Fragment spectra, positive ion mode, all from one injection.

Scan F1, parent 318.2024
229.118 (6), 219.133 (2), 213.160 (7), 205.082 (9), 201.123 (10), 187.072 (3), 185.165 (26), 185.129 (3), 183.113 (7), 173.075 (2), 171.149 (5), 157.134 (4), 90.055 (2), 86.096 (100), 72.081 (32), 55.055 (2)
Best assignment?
Fragment formulas: 201.123 C9H17N2O3+, 185.165 C10H21N2O+, 86.096 C5H12N+, 72.081 C4H10N+. Tentatively Ile-Ser-Val, CCC(C)C(N)C(=O)NC(CO)C(=O)NC(C(=O)O)C(C)C or a related isomer (C14H27N3O5, [M+H]+). Likely class: Polypeptides. RT 0.5 min.

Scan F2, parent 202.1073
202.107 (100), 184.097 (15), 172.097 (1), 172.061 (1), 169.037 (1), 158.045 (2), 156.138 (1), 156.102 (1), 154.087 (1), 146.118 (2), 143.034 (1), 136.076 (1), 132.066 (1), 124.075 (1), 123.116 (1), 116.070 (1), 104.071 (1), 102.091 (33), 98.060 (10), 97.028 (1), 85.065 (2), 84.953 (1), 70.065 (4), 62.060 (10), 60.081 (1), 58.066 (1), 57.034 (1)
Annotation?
Losses from the precursor: H2O to 184.097, C5H8O4 to 70.065. The ion is C9H16NO4+. This scan alone may not settle the call. RT 0.4 min.

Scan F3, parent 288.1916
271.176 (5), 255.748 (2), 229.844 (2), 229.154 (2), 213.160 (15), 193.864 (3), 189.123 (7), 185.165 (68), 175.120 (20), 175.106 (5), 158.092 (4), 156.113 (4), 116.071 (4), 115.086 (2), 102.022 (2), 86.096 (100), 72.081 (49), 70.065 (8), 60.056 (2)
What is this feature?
Losses from the precursor: C2H5NO2 to 213.160. Tentatively Ile-Val-Gly, CCC(C)C(N)C(=O)NC(C(=O)NCC(=O)O)C(C)C or a related isomer (C13H25N3O4, [M+H]+). Likely class: Polypeptides. RT 0.5 min.
Possible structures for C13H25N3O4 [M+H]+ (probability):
  Ile-Val-Gly, CCC(C)C(N)C(=O)NC(C(=O)NCC(=O)O)C(C)C, p=0.43
  Val-Ile-Gly, CCC(C)C(NC(=O)C(N)C(C)C)C(=O)NCC(=O)O, p=0.04
  none of these, p=0.53

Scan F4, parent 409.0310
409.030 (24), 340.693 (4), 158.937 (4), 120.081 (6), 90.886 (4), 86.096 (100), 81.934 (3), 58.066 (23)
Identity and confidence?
By mass alone: 120.081 C8H10N+, 86.096 C5H12N+, 58.066 C3H8N+. Often a marker: 86.096 (leucine or isoleucine immonium); isomers are possible. Formula candidates: C20H13N2O4S2+ (69% of fragment height). RT 0.6 min.

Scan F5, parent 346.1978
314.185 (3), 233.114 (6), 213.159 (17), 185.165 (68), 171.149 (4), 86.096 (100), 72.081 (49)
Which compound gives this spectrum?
Tentatively Leu-Asp-Val, CC(C)CC(N)C(=O)NC(CC(=O)O)C(=O)NC(C(=O)O)C(C)C or a related isomer (C15H27N3O6, [M+H]+). Likely class: Polypeptides. RT 0.5 min.

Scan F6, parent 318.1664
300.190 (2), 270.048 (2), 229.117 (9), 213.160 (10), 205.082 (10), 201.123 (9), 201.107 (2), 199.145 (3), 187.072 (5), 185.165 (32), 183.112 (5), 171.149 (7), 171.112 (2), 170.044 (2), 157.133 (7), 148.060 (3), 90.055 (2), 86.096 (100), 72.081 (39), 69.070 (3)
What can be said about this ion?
Main product ions: 86.096 C5H12N+, 72.081 C4H10N+. Tentatively Ile-Asp-Ala, CCC(C)C(N)C(=O)NC(CC(=O)O)C(=O)NC(C)C(=O)O or a related isomer (C13H23N3O6, [M+H]+). Likely class: Polypeptides. RT 0.5 min.
Possible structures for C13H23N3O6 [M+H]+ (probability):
  Ile-Asp-Ala, CCC(C)C(N)C(=O)NC(CC(=O)O)C(=O)NC(C)C(=O)O, p=0.43
  Leu-Asp-Ala, CC(C)CC(N)C(=O)NC(CC(=O)O)C(=O)NC(C)C(=O)O, p=0.09
  none of these, p=0.48

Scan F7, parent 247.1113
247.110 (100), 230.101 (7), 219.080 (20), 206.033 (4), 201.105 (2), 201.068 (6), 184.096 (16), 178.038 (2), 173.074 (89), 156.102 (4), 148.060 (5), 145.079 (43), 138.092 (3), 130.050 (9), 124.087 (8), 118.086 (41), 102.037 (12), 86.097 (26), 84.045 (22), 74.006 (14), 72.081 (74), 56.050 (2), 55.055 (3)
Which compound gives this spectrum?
Losses from the precursor: C2H4 to 219.080. Main product ions: 173.074 C7H13N2OS+, 145.079 C6H13N2S+, 118.086 C5H12NO2+, 86.097 C5H12N+, 84.045 C4H6NO+, 72.081 C4H10N+. Tentative composition C10H19N2O3S+. Likely class: Carboxylic acids and derivatives. RT 0.5 min.

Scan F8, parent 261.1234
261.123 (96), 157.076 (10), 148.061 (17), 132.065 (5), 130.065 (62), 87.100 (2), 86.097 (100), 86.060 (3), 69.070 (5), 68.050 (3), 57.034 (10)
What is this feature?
Assigned ions: 157.076 C10H9N2+, 130.065 C9H8N+, 86.097 C5H12N+. Tentative composition C14H17N2O3+. RT 0.5 min.

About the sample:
Source given for the study: environmental samples
Instrument: Q Exactive
Study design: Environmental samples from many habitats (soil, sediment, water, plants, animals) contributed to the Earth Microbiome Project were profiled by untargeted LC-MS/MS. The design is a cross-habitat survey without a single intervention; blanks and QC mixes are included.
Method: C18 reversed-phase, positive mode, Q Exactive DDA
Title: Earth Microbiome Project - EMP500 - Metabolomics v2 - Q-Exactive
